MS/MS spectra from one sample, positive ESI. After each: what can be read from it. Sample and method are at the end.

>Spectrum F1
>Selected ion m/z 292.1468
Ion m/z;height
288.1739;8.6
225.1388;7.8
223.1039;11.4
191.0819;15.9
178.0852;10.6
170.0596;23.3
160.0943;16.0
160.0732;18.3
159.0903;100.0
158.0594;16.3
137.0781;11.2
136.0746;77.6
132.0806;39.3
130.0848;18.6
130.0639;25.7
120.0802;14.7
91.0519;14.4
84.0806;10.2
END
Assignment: Ranked ion formulas (unconfirmed): C15H22N3OS+ 0.32. By mass alone: 159.0903 C10H11N2+, 132.0806 C9H10N+, 130.0639 C9H8N+, 120.0802 C8H10N+, 84.0806 C5H10N+. Commonly read as 159.0903 (tryptophan immonium), 130.0639 (indole methylene), though other structures fit. It comes off at 144 s.

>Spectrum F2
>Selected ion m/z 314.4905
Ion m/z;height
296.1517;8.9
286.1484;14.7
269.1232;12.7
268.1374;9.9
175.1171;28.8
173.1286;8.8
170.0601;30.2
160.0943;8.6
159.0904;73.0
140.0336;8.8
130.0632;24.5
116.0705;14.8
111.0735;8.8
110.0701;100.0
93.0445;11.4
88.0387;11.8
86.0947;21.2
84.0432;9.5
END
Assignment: By mass alone: 88.0387 C3H6NO2+, 86.0947 C5H12N+, 84.0432 C4H6NO+. Commonly read as 86.0947 (leucine or isoleucine immonium), though other structures fit. It comes off at 164 s.

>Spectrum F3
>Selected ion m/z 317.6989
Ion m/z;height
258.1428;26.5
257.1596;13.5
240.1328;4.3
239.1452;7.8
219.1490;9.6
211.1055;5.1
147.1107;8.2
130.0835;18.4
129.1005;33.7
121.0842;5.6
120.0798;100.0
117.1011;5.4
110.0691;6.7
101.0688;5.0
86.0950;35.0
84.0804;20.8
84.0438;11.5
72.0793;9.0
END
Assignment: By mass alone: 117.1011 C5H13N2O+, 86.0950 C5H12N+, 84.0804 C5H10N+, 84.0438 C4H6NO+, 72.0793 C4H10N+. Commonly read as 86.0950 (leucine or isoleucine immonium), 84.0804 (lysine or pipecolate immonium), though other structures fit. It comes off at 142 s.

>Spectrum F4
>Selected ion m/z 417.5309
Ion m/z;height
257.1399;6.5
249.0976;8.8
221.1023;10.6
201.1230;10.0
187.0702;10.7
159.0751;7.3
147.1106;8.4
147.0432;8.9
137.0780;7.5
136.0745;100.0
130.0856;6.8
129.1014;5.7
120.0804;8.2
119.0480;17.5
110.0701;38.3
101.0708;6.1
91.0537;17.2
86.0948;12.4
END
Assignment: By mass alone: 147.1106 C6H15N2O2+, 120.0804 C8H10N+, 101.0708 C4H9N2O+, 91.0537 C7H7+, 86.0948 C5H12N+. Commonly read as 91.0537 (benzyl or tropylium), though other structures fit. It comes off at 163 s.

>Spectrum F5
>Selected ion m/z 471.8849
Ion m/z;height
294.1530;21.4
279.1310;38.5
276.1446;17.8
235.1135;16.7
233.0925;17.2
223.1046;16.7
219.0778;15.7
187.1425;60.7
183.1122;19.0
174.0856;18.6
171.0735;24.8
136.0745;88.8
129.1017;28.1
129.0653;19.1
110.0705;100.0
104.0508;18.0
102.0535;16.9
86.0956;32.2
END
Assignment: By mass alone: 129.1017 C6H13N2O+, 102.0535 C4H8NO2+, 86.0956 C5H12N+. Commonly read as 86.0956 (leucine or isoleucine immonium), though other structures fit. It comes off at 165 s.

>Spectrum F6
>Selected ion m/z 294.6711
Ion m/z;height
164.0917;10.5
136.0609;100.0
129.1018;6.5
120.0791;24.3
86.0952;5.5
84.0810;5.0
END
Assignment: By mass alone: 86.0952 C5H12N+, 84.0810 C5H10N+. It comes off at 62 s.

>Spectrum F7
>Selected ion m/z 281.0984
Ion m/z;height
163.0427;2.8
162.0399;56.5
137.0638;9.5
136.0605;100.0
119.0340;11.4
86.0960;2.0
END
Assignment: [M+H]+ of C10H12N6O4; best candidate, uncertain: 3-hydroxy-2-(7H-purin-6-ylcarbamoylamino)butanoic acid, CC(O)C(NC(=O)Nc1ncnc2nc[nH]c12)C(=O)O. It comes off at 59 s.
Possible structures for C10H12N6O4 [M+H]+ (probability): 0.65 3-hydroxy-2-(7H-purin-6-ylcarbamoylamino)butanoic acid, CC(O)C(NC(=O)Nc1ncnc2nc[nH]c12)C(=O)O | 0.35 other
Peak assignments: 162.0399: C6H4N5O+

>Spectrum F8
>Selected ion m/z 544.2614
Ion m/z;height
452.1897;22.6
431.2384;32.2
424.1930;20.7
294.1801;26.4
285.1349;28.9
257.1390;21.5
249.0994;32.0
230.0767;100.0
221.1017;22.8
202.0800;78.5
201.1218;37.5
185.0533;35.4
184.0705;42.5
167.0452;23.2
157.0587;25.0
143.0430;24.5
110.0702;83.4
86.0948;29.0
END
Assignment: By mass alone: 143.0430 C5H7N2O3+, 86.0948 C5H12N+. It comes off at 147 s.

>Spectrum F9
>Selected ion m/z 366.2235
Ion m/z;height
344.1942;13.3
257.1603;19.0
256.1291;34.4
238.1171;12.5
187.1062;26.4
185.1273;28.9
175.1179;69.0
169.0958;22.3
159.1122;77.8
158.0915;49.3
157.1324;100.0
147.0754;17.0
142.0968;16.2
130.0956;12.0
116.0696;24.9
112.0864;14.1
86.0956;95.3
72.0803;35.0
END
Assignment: By mass alone: 130.0956 C5H12N3O+, 116.0696 C5H10NO2+, 86.0956 C5H12N+, 72.0803 C4H10N+. Commonly read as 86.0956 (leucine or isoleucine immonium), though other structures fit. It comes off at 152 s.

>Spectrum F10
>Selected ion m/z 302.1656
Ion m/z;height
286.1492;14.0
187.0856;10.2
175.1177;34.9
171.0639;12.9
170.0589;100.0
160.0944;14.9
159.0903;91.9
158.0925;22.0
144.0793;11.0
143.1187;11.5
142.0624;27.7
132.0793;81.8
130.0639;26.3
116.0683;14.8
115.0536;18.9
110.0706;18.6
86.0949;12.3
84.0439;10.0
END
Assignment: By mass alone: 159.0903 C10H11N2+, 144.0793 C10H10N+, 132.0793 C9H10N+, 130.0639 C9H8N+, 115.0536 C9H7+, 86.0949 C5H12N+, 84.0439 C4H6NO+. Commonly read as 159.0903 (tryptophan immonium), 130.0639 (indole methylene), though other structures fit. It comes off at 154 s.

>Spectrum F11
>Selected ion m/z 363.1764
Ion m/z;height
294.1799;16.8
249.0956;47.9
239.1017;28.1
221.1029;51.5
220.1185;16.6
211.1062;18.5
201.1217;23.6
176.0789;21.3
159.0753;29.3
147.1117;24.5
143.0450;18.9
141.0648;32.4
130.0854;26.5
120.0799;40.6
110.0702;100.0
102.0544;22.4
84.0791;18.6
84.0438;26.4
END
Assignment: Likely Thyrotropin releasing hormone, NC(=O)C1CCCN1C(=O)C(Cc1cnc[nH]1)NC(=O)C1CCC(=O)N1 or a close isomer (C16H22N6O4, [M+H]+). Class: Polypeptides. It comes off at 146 s.
Possible structures (probability): 0.74 Thyrotropin releasing hormone, NC(=O)C1CCCN1C(=O)C(Cc1cnc[nH]1)NC(=O)C1CCC(=O)N1 as [M+H]+ | 0.03 NC(=O)CCC(N)C(=O)NC(Cc1cnc[nH]1)C(=O)N1CCCC1C(=O)O as [M+H-H2O]+ | 0.23 other
Peak assignments: 84.0438: C4H6NO+ | 84.0791: C5H10N+ | 102.0544: C4H8NO2+ | 110.0702: C5H8N3+ | 120.0799: C8H10N+ | 130.0854: C6H12NO2+ | 141.0648: C6H9N2O2+ | 143.0450: C5H7N2O3+ | 147.1117: C6H15N2O2+ | 159.0753: C6H11N2O3+ | 201.1217: C9H17N2O3+ | 211.1062: C10H15N2O3+ | 220.1185: C10H14N5O+ | 239.1017: C11H15N2O4+ | 249.0956: C11H13N4O3+

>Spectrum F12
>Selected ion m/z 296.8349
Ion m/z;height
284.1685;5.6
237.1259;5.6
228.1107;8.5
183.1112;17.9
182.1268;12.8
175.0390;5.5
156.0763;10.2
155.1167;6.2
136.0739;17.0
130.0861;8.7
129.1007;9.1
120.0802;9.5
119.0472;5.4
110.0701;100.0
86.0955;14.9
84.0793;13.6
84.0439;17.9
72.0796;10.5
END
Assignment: By mass alone: 86.0955 C5H12N+, 84.0793 C5H10N+, 84.0439 C4H6NO+, 72.0796 C4H10N+. Commonly read as 84.0439 (glutamate or glutamine fragment), though other structures fit. It comes off at 146 s.

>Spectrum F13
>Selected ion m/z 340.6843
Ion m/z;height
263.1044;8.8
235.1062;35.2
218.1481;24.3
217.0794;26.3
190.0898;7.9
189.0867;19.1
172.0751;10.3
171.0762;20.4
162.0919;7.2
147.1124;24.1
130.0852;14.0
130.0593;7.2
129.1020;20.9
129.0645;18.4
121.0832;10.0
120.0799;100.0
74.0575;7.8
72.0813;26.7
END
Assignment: By mass alone: 129.1020 C6H13N2O+, 129.0645 C5H9N2O2+, 120.0799 C8H10N+, 72.0813 C4H10N+. Commonly read as 120.0799 (phenylalanine immonium), though other structures fit. It comes off at 89 s.

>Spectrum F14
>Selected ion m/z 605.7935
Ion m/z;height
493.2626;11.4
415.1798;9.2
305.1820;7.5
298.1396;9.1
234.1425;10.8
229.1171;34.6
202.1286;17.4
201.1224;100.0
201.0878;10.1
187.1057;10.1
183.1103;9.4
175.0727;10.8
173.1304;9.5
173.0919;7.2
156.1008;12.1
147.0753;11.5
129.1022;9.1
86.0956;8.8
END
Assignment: By mass alone: 129.1022 C6H13N2O+, 86.0956 C5H12N+. It comes off at 163 s.

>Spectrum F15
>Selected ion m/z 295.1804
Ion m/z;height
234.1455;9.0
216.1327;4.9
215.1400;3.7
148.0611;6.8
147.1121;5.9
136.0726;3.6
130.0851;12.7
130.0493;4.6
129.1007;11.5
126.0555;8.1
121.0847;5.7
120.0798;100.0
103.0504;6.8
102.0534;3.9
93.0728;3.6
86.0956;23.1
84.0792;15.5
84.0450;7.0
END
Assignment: Ranked ion formulas (unconfirmed): C19H23N2O+ 0.76. If right, neutral C19H22N2O, [M+H]+. If C19H23N2O+: fragments: 129.1007 C6H13N2O+, 120.0798 C8H10N+, 86.0956 C5H12N+, 84.0792 C5H10N+. It comes off at 33 s.

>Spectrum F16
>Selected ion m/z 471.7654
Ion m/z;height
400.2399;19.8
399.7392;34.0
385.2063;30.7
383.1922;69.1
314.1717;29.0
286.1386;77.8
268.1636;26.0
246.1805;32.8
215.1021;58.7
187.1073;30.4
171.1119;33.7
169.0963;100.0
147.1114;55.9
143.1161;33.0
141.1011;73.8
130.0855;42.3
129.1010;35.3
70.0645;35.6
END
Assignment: By mass alone: 147.1114 C6H15N2O2+, 70.0645 C4H8N+. Commonly read as 70.0645 (proline immonium), though other structures fit. It comes off at 167 s.

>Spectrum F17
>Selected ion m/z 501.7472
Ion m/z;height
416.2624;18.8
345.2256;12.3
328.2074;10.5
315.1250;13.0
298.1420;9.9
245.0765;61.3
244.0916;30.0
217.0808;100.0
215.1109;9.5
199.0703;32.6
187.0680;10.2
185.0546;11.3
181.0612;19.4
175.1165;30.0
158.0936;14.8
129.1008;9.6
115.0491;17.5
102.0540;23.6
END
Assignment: By mass alone: 102.0540 C4H8NO2+. It comes off at 156 s.

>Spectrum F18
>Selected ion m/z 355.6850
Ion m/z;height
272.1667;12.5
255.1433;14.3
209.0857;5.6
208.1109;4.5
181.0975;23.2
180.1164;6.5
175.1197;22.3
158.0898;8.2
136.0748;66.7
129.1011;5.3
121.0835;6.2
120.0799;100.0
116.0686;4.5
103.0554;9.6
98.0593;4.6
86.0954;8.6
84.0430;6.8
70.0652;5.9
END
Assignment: By mass alone: 120.0799 C8H10N+, 86.0954 C5H12N+, 70.0652 C4H8N+. Commonly read as 120.0799 (phenylalanine immonium), though other structures fit. It comes off at 143 s.

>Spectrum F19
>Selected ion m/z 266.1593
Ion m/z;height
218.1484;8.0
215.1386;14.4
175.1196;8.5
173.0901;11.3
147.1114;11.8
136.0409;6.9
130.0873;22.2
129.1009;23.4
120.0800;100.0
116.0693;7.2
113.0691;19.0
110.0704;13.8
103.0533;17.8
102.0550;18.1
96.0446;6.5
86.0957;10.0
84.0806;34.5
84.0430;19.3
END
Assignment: Ranked ion formulas (unconfirmed): C11H24NO6+ 0.20; C12H20N5O2+ 0.12. Losses from the precursor: C6H12O6 to 86.0957. By mass alone: 147.1114 C6H15N2O2+, 116.0693 C5H10NO2+, 102.0550 C4H8NO2+, 96.0446 C5H6NO+, 86.0957 C5H12N+, 84.0806 C5H10N+. Commonly read as 84.0806 (lysine or pipecolate immonium), though other structures fit. It comes off at 27 s.

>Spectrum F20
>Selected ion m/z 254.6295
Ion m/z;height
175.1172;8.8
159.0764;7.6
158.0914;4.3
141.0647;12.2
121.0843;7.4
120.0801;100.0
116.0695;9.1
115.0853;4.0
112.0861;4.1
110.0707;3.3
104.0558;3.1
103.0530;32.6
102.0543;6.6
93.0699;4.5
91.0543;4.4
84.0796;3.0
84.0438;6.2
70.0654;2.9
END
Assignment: Unknown. It comes off at 30 s.

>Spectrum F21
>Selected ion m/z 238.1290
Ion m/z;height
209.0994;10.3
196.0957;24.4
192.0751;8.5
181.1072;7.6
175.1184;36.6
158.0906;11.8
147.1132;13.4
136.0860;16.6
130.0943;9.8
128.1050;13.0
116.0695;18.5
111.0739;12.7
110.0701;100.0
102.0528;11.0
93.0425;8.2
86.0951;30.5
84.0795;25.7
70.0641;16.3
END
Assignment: By mass alone: 158.0906 C6H12N3O2+, 116.0695 C5H10NO2+, 86.0951 C5H12N+, 84.0795 C5H10N+, 70.0641 C4H8N+. Commonly read as 86.0951 (leucine or isoleucine immonium), 84.0795 (lysine or pipecolate immonium), 70.0641 (proline immonium), though other structures fit. It comes off at 24 s.

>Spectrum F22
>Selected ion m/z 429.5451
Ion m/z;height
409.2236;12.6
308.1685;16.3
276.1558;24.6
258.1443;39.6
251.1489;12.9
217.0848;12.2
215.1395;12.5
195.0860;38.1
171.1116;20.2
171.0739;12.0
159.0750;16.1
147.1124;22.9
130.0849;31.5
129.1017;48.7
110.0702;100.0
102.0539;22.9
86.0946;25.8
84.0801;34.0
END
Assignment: By mass alone: 129.1017 C6H13N2O+, 102.0539 C4H8NO2+, 86.0946 C5H12N+, 84.0801 C5H10N+. Commonly read as 86.0946 (leucine or isoleucine immonium), 84.0801 (lysine or pipecolate immonium), though other structures fit. It comes off at 159 s.

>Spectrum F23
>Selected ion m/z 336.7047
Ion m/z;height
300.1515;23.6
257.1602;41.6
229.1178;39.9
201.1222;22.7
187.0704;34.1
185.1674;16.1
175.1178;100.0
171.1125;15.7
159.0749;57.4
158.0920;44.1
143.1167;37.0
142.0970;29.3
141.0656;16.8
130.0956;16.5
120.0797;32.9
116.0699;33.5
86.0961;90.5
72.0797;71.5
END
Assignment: By mass alone: 130.0956 C5H12N3O+, 120.0797 C8H10N+, 116.0699 C5H10NO2+, 86.0961 C5H12N+, 72.0797 C4H10N+. Commonly read as 120.0797 (phenylalanine immonium), 86.0961 (leucine or isoleucine immonium), though other structures fit. It comes off at 146 s.

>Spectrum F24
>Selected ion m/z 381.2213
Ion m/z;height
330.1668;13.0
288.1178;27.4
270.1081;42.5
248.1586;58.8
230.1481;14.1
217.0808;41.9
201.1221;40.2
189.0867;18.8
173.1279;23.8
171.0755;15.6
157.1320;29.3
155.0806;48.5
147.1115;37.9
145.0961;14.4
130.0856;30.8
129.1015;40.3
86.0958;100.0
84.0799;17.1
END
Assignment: Ranked ion formulas (unconfirmed): C16H33N2O8+ 0.13. By mass alone: 86.0958 C5H12N+, 84.0799 C5H10N+. Commonly read as 86.0958 (leucine or isoleucine immonium), 84.0799 (lysine or pipecolate immonium), though other structures fit. It comes off at 150 s.

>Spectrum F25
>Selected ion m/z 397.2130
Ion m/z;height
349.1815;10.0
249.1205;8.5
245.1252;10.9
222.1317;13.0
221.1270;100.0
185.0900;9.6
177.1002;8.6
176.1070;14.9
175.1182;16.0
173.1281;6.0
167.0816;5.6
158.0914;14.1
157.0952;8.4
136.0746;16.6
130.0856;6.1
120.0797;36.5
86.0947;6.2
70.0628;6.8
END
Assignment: By mass alone: 120.0797 C8H10N+, 86.0947 C5H12N+. Commonly read as 120.0797 (phenylalanine immonium), though other structures fit. It comes off at 151 s.

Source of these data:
Source: Mus musculus
Acquired on: maXis
This injection: method: C18 reverse phase, positive ESI, Bruker maXis Impact; sex: female; treatment: Salmonella infection; time: day 15; extract: 50% methanol; material: feces; health: unhealthy (Salmonella infected)
Dataset: SEED - Mouse Fecal Samples
Repository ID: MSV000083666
